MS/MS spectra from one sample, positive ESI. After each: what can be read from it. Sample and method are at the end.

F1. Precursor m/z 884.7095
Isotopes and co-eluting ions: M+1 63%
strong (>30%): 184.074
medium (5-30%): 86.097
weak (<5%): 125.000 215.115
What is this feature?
Tentative composition C51H99NO8P+. Class: Glycerophospholipids. RT = 770 s.
Fragment ions: 86.097 = C5H12N+; 184.074 = C5H15NO4P+

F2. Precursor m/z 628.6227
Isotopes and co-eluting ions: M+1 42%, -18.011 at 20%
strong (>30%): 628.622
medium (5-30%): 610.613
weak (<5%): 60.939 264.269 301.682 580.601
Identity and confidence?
Likely inorganic or metal-containing ion. RT = 764 s

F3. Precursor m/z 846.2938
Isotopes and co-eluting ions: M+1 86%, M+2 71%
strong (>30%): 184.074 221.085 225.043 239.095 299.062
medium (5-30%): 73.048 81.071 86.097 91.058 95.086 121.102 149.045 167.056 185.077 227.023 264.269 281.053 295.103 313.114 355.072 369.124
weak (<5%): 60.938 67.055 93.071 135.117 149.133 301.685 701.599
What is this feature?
Likely siloxane background ion. RT = 767 s

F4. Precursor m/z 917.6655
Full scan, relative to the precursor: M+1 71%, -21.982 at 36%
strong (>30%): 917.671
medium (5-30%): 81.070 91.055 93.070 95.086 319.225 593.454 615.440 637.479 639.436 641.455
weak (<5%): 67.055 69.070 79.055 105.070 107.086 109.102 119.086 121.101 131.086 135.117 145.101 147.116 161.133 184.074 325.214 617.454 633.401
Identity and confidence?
Tentative composition C59H90NaO6+. RT = 764 s.
Fragment ions: 67.055 = C5H7+; 69.070 = C5H9+; 79.055 = C6H7+; 81.070 = C6H9+; 91.055 = C7H7+; 93.070 = C7H9+; 95.086 = C7H11+; 105.070 = C8H9+; 107.086 = C8H11+; 109.102 = C8H13+; 119.086 = C9H11+; 121.101 = C9H13+; 131.086 = C10H11+; 135.117 = C10H15+; 145.101 = C11H13+; 161.133 = C12H17+; 184.074 = C9H12O4+•; 319.225 = C18H32NaO3+; 325.214 = C20H30NaO2+; 615.440 = C39H60NaO4+; 617.454 = C39H62NaO4+; 641.455 = C41H62NaO4+; 917.671 = C59H90NaO6+ precursor

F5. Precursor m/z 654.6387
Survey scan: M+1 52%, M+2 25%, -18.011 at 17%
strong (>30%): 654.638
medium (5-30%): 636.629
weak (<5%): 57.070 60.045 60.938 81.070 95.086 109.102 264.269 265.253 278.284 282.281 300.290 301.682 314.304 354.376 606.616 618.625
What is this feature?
Likely formula C41H83NO4 ([M+H]+, ion C41H84NO4+). A better scan would help confirm this. RT = 766 s.
Fragment ions: 57.070 = C4H9+; 60.045 = C2H6NO+; 81.070 = C6H9+; 95.086 = C7H11+; 109.102 = C8H13+; 264.269 = C18H34N+; 265.253 = C18H33O+; 282.281 = C18H36NO+; 300.290 = C18H38NO2+; 636.629 = C41H82NO3+ loss of H2O; 654.638 = C41H84NO4+ precursor

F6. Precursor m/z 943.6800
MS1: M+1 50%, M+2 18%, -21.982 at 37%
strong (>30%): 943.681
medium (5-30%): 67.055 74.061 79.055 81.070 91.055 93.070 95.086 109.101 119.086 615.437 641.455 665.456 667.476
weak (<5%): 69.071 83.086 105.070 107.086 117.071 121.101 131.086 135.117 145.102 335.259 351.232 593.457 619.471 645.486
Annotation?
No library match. Formula: undetermined. Low-mass fragments fit 145.102 C11H13+, 135.117 C10H15+, 131.086 C10H11+, 121.101 C9H13+, 119.086 C9H11+, 117.071 C9H9+, 109.101 C8H13+, 107.086 C8H11+, 105.070 C8H9+, 95.086 C7H11+, 93.070 C7H9+, 91.055 C7H7+, 83.086 C6H11+, 81.070 C6H9+, 79.055 C6H7+, 74.061 C3H8NO+, 69.071 C5H9+, 67.055 C5H7+. Commonly read as 91.055 (benzyl or tropylium), though other structures fit. RT = 774 s

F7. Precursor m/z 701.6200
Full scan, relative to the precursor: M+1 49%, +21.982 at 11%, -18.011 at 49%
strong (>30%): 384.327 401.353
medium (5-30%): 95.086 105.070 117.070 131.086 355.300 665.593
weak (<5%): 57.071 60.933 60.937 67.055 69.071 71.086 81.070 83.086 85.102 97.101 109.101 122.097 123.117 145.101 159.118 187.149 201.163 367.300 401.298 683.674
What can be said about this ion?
Tentative composition C44H81N2O4+. Class: Fatty Acyls. RT = 768 s.
Structure candidates for C44H80N2O4 [M+H]+, most likely first: CCCCCCC(O)CCCCCCCCCCC(=O)NCc1cccc(CNC(=O)CCCCCCCCCCC(O)CCCCCC)c1: 0.32; other: 0.68
Fragment ions: 69.071 = C5H9+; 71.086 = C5H11+; 83.086 = C6H11+; 95.086 = C7H11+; 105.070 = C8H9+; 109.101 = C8H13+; 117.070 = C9H9+; 131.086 = C10H11+; 355.300 = C25H39O+; 367.300 = C26H39O+; 384.327 = C26H42NO+; 401.353 = C26H45N2O+

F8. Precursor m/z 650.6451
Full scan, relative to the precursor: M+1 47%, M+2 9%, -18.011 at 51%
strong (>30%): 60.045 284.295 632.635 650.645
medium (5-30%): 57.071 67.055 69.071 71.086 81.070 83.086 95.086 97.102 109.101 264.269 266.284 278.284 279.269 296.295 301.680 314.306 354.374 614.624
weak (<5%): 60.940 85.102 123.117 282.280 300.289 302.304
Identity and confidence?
Likely formula C42H83NO3 ([M+H]+, ion C42H84NO3+). RT = 774 s.
Fragment ions: 57.071 = C4H9+; 60.045 = C2H6NO+; 67.055 = C5H7+; 69.071 = C5H9+; 71.086 = C5H11+; 81.070 = C6H9+; 83.086 = C6H11+; 85.102 = C6H13+; 95.086 = C7H11+; 97.102 = C7H13+; 109.101 = C8H13+; 123.117 = C9H15+; 264.269 = C18H34N+; 266.284 = C18H36N+; 278.284 = C19H36N+; 279.269 = C19H35O+; 282.280 = C18H36NO+; 284.295 = C18H38NO+; 296.295 = C19H38NO+; 314.306 = C19H40NO2+; 354.374 = C23H48NO+; 614.624 = C42H80NO+ loss of 2 H2O; 632.635 = C42H82NO2+ loss of H2O; 650.645 = C42H84NO3+ precursor

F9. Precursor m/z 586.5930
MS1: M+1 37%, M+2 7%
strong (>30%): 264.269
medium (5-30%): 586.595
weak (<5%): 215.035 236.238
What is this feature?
Likely formula C40H79NO3 ([M+H-2H2O]+, ion C40H76NO+). Class: Sphingolipids. RT = 766 s.
Fragment ions: 264.269 = C18H34N+; 586.595 = C40H76NO+ precursor

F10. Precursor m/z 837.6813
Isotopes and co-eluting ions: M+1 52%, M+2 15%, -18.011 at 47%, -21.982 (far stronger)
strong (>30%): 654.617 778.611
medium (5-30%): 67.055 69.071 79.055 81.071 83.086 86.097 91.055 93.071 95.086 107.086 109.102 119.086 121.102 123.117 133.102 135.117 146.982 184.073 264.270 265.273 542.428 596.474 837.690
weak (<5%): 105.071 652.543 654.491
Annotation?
Likely formula C47H95N2O6P ([M+Na]+, ion C47H95N2NaO6P+). RT = 762 s.
Fragment ions: 67.055 = C5H7+; 69.071 = C5H9+; 79.055 = C6H7+; 81.071 = C6H9+; 83.086 = C6H11+; 86.097 = C5H12N+; 91.055 = C7H7+; 93.071 = C7H9+; 95.086 = C7H11+; 105.071 = C8H9+; 107.086 = C8H11+; 109.102 = C8H13+; 119.086 = C9H11+; 121.102 = C9H13+; 123.117 = C9H15+; 133.102 = C10H13+; 135.117 = C10H15+; 146.982 = C2H5NaO4P+; 264.270 = C18H34N+; 654.617 = C42H81NNaO2+ loss of C5H14NO4P; 778.611 = C44H86NNaO6P+ loss of C3H9N; 837.690 = C47H95N2NaO6P+ precursor

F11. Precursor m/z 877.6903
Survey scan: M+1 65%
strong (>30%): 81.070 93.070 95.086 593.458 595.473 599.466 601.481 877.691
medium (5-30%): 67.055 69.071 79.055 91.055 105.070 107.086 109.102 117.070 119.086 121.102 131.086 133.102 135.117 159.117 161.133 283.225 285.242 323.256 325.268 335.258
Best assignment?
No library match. Formula: undetermined. Low-mass fragments fit 161.133 C12H17+, 159.117 C12H15+, 135.117 C10H15+, 133.102 C10H13+, 131.086 C10H11+, 121.102 C9H13+, 119.086 C9H11+, 117.070 C9H9+, 109.102 C8H13+, 107.086 C8H11+, 105.070 C8H9+, 95.086 C7H11+, 93.070 C7H9+, 91.055 C7H7+, 81.070 C6H9+, 79.055 C6H7+, 69.071 C5H9+, 67.055 C5H7+. Commonly read as 91.055 (benzyl or tropylium), though other structures fit. RT = 772 s

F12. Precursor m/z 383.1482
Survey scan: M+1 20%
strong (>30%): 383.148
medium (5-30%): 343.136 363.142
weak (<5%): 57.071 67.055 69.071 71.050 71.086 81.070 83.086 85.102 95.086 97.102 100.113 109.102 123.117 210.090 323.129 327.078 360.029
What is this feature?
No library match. Formula: undetermined. Neutral losses: HF to 363.142. Low-mass fragments fit 109.102 C8H13+, 95.086 C7H11+, 85.102 C6H13+, 81.070 C6H9+, 71.086 C5H11+, 71.050 C4H7O+, 57.071 C4H9+. RT = 767 s

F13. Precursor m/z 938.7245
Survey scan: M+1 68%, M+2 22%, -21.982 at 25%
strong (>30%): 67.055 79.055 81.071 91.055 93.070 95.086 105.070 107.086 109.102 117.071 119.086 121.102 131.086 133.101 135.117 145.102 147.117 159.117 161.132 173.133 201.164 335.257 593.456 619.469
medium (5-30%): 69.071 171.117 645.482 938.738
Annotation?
Likely formula C61H92O6 ([M+NH4]+, ion C61H96NO6+). Class: Glycerolipids. RT = 771 s.
Fragment ions: 67.055 = C5H7+; 69.071 = C5H9+; 79.055 = C6H7+; 81.071 = C6H9+; 91.055 = C7H7+; 93.070 = C7H9+; 95.086 = C7H11+; 105.070 = C8H9+; 107.086 = C8H11+; 109.102 = C8H13+; 117.071 = C9H9+; 119.086 = C9H11+; 121.102 = C9H13+; 131.086 = C10H11+; 133.101 = C10H13+; 135.117 = C10H15+; 145.102 = C11H13+; 147.117 = C11H15+; 159.117 = C12H15+; 161.132 = C12H17+; 171.117 = C13H15+; 173.133 = C13H17+; 201.164 = C15H21+; 593.456 = C39H61O4+; 938.738 = C61H96NO6+ precursor

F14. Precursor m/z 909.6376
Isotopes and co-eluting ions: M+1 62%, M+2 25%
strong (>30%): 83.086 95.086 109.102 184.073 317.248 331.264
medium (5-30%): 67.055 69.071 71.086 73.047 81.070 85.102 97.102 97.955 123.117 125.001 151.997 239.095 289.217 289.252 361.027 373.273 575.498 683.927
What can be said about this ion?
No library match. Formula: undetermined. Low-mass fragments fit 123.117 C9H15+, 109.102 C8H13+, 97.102 C7H13+, 95.086 C7H11+, 85.102 C6H13+, 83.086 C6H11+, 81.070 C6H9+, 71.086 C5H11+, 69.071 C5H9+, 67.055 C5H7+. RT = 770 s

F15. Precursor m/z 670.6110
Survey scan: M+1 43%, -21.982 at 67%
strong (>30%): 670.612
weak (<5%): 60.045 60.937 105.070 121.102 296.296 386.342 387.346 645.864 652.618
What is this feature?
Ion formula C42H81NNaO3+; adduct and structure open. This ion alone may not settle the call. RT = 760 s

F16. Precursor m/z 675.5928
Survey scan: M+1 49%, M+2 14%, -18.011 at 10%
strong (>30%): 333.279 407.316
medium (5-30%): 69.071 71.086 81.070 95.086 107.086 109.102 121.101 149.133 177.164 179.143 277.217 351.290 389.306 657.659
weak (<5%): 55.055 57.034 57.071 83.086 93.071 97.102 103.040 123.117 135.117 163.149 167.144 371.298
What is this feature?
Tentative composition C43H79O5+. RT = 772 s.
Fragment ions: 55.055 = C4H7+; 57.034 = C3H5O+; 69.071 = C5H9+; 71.086 = C5H11+; 81.070 = C6H9+; 95.086 = C7H11+; 97.102 = C7H13+; 107.086 = C8H11+; 109.102 = C8H13+; 121.101 = C9H13+; 135.117 = C10H15+; 149.133 = C11H17+; 177.164 = C13H21+; 179.143 = C12H19O+; 277.217 = C18H29O2+; 333.279 = C22H37O2+; 351.290 = C22H39O3+; 389.306 = C25H41O3+; 407.316 = C25H43O4+

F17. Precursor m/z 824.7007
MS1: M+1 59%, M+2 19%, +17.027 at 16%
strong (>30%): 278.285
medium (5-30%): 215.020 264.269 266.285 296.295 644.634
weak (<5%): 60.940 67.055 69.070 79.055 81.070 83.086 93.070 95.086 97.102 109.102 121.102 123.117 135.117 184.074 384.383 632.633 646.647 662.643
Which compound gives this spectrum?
Probably HexCer 43:2;O2, C49H93NO8, as [M+H]+. RT = 772 s.
Fragment ions: 95.086 = C7H11+; 215.020 = C8H7O7+; 264.269 = C18H34N+; 266.285 = C18H36N+; 278.285 = C19H36N+; 296.295 = C19H38NO+; 644.634 = C43H82NO2+ loss of C6H12O6

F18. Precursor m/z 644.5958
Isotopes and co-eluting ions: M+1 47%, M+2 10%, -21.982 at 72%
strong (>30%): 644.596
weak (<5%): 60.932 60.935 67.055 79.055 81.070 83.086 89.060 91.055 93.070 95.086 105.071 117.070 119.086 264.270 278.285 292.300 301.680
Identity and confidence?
A weak lead: Cer 40:1;O2, C40H79NO3, [M+Na]+. This ion alone may not settle the call. RT = 764 s.
Fragment ions: 67.055 = C5H7+; 79.055 = C6H7+; 81.070 = C6H9+; 83.086 = C6H11+; 91.055 = C7H7+; 93.070 = C7H9+; 95.086 = C7H11+; 105.071 = C8H9+; 117.070 = C9H9+; 119.086 = C9H11+; 264.270 = C18H34N+; 278.285 = C19H36N+; 292.300 = C20H38N+; 644.596 = C40H79NNaO3+ precursor

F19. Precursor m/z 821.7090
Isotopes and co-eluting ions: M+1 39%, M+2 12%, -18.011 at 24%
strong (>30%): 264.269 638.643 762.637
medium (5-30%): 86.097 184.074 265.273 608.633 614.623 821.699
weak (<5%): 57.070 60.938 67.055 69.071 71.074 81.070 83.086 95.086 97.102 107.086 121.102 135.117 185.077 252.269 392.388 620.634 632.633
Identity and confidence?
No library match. Formula: undetermined. Neutral losses: C3H9N to 762.637. Low-mass fragments fit 86.097 C5H12N+. RT = 764 s

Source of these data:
Species: Danio rerio
Acquired on: Thermo Q Exactive HF-X Orbitrap
Time: 4 weeks
Material: muscle
Method: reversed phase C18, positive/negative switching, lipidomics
Genotype: wild type
Sample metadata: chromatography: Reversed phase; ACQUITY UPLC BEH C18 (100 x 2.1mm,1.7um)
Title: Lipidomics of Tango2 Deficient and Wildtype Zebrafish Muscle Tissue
